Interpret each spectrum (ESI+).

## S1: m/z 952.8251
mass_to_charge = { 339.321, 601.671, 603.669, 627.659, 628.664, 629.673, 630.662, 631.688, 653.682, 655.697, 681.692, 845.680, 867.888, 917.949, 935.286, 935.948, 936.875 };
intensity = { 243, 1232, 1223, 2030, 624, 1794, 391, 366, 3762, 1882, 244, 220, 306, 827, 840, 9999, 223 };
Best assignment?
Ion formula probably C61H110NO6+. This scan alone may not settle the call. Observed at 71.3 min.

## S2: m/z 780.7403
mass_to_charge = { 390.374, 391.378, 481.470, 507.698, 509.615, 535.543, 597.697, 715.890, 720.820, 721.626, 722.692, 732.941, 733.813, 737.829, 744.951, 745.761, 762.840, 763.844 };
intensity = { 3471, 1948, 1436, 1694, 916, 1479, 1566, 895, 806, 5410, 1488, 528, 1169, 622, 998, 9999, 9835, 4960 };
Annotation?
Ion formula probably C49H98NO5+. Observed at 71.3 min.

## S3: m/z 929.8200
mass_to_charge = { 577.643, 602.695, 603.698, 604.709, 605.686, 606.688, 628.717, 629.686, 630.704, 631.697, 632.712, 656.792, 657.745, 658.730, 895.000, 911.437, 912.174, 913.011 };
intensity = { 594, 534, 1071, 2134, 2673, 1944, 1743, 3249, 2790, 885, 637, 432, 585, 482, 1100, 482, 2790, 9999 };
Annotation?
Ion formula probably C58H109N2O6+. Another ion of the same compound would help confirm this. Observed at 71.3 min.

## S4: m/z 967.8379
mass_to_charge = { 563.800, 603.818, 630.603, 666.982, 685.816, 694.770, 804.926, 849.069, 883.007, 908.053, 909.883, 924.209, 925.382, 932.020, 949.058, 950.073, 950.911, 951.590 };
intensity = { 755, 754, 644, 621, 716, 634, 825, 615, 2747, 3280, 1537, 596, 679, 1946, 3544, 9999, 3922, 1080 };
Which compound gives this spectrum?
Ion formula probably C61H111N2O6+. Another ion of the same compound would help confirm this. Observed at 71.2 min.

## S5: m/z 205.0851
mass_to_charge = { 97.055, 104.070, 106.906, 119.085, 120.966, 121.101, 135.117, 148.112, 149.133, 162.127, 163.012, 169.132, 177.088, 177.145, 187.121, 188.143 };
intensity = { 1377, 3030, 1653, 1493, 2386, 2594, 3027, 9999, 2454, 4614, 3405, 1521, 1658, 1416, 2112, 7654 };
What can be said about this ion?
Ion formula probably C12H13O3+. This spectrum alone may not be enough to confirm it. Observed at 71.3 min.

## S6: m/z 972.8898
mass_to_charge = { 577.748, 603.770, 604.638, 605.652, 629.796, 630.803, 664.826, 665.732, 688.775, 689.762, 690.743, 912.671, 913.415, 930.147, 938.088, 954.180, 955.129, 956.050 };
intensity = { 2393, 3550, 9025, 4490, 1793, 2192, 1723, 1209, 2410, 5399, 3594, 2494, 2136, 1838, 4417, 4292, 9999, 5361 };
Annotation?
Ion formula probably C62H118NO6+. Observed at 71.6 min.

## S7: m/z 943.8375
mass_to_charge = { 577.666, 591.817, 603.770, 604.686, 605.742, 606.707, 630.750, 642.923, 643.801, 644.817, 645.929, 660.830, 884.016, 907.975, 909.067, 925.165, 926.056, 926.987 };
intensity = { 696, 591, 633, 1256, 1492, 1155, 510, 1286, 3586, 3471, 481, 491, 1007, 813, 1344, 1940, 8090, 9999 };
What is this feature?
Ion formula probably C59H111N2O6+. Another ion of the same compound would help confirm this. Some main peaks are unassigned, so the spectrum may be mixed. Observed at 71.5 min.

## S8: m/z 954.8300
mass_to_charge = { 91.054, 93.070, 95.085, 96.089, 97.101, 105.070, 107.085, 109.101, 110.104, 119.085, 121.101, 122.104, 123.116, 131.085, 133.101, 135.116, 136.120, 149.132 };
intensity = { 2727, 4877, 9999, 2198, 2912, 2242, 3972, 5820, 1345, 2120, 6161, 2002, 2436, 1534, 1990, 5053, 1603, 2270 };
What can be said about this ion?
Ion formula probably C61H110NO6+. Observed at 71.4 min.

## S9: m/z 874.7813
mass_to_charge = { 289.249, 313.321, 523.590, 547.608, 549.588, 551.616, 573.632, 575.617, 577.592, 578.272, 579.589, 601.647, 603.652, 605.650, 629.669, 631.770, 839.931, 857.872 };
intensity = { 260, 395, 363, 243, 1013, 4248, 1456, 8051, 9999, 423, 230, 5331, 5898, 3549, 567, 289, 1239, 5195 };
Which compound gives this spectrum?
Ion formula probably C55H104NO6+. Observed at 71.2 min.

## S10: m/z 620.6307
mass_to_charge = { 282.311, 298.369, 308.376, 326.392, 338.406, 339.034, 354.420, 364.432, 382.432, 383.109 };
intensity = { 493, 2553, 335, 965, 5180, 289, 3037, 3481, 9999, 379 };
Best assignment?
The ion is C41H82NO2+. This scan alone may not settle the call. Some main peaks are unassigned, so the spectrum may be mixed. Observed at 71.1 min.

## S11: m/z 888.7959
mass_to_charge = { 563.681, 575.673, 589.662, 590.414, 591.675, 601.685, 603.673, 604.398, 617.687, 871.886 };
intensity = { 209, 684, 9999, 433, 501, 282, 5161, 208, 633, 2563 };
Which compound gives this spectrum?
Ion formula probably C56H106NO6+. Observed at 71.2 min.
Fragment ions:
  589.662: C42H85+

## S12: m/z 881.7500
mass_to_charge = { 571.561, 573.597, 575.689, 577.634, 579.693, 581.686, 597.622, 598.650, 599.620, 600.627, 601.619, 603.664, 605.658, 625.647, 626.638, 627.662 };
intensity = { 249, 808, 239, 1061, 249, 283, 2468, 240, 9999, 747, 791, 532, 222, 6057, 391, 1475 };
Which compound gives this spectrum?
The ion is C55H102NaO6+. This scan alone may not settle the call. Observed at 71.7 min.

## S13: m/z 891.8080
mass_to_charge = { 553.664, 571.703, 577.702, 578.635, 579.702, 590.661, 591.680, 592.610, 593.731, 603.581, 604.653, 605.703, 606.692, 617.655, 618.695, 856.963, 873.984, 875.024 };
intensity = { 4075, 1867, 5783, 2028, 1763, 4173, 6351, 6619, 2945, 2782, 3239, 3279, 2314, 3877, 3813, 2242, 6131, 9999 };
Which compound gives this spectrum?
Ion formula probably C55H107N2O6+. Another ion of the same compound would help confirm this. Observed at 71.5 min.

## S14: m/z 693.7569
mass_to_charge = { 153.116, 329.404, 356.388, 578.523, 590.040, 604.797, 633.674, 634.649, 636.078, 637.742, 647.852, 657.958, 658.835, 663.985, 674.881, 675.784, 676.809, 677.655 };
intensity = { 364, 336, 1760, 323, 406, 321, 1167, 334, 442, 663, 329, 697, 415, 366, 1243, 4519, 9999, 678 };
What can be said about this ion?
Likely inorganic or metal-containing ion. Observed at 71.3 min.

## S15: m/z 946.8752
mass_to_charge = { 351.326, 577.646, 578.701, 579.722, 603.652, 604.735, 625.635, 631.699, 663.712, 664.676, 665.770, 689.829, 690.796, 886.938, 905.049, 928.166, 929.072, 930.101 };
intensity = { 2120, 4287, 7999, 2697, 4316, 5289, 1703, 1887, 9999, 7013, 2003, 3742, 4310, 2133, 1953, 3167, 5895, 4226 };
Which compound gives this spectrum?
Ion formula probably C60H116NO6+. Observed at 71.5 min.

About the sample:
Organism: Homo sapiens
MS platform: LTQ Orbitrap Velos
Study design: Primary human airway epithelial cells were infected with icMERS-CoV or mock-infected and collected over a time course (0 to 48 h) for lipidomics. The design allows comparison of infected versus mock cells at matched time points.
Preparation in this study: MPLEx chloroform/methanol extraction; lipid (organic) phase analysed by LC-MS/MS on LTQ Orbitrap Velos, positive mode, HSS T3 column.
Sample metadata: method: lipidomics, positive mode, LTQ Orbitrap Velos, HSS T3 column; time: 48 h; material: primary human airway epithelial cells; treatment: mock infection; extract: MPLEx chloroform/methanol, organic phase
Title: Primary human airway epithelial cells lipidome response to an icMERS coronavirus
